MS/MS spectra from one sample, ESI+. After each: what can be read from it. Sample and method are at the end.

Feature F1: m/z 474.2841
106.048(9)
111.087(5)
123.082(5)
147.112(7)
155.085(6) (C12H11+)
173.100(7)
177.111(4)
185.132(10) (C14H17+)
194.111(5)
197.140(6)
199.149(22)
223.173(5)
241.175(5)
267.179(12) (C12H27O6+)
290.707(5)
297.219(6) (C21H29O+)
304.812(5)
311.205(7)
323.237(50) (C23H31O+)
324.237(8) (C15H34NO6+)
325.244(5)
333.224(10) (C17H33O6+)
344.938(5)
351.229(19) (C24H31O2+)
352.228(9)
369.147(5)
369.242(42) (C24H33O3+)
370.251(15) (C24H34O3+•)
387.248(5)
397.270(5) (C26H37O3+ loss of CH3NO3)
409.975(6)
418.305(5)
418.463(5)
456.270(12) (C27H38NO5+ loss of H2O)
472.254(7)
474.285(100) (C27H40NO6+ (precursor))
Annotation: Ion formula probably C27H40NO6+. It comes off at 239 s.

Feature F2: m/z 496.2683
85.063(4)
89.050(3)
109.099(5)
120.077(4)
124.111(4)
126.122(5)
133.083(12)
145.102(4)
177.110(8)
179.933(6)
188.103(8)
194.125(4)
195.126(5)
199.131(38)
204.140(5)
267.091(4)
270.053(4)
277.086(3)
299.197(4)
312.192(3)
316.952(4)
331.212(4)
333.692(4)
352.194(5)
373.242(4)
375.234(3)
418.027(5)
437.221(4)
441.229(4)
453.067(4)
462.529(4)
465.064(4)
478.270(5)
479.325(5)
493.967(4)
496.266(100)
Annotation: Ion formula probably C27H39NNaO6+. This ion alone may not settle the call. It comes off at 240 s.

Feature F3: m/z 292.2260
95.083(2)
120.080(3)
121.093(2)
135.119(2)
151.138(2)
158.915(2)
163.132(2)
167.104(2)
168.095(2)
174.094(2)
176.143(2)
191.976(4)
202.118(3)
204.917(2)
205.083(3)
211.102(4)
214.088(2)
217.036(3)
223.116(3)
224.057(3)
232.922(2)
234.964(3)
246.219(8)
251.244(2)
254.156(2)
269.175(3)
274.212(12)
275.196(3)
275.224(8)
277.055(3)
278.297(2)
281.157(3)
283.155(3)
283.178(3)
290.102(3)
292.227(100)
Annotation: Composition C18H30NO2+; not identified further. A better scan would help confirm this. It comes off at 230 s.

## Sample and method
Sample origin: Homo sapiens
Acquired on: maXis impact HD
Preparation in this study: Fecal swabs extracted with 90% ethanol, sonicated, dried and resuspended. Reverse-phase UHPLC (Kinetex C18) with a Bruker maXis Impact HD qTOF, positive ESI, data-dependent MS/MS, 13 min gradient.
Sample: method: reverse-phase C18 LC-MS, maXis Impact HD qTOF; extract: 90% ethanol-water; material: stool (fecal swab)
Project: American Gut Phase 1 - Metabolomics
Keywords: human, stool, fecal, metabolome
MassIVE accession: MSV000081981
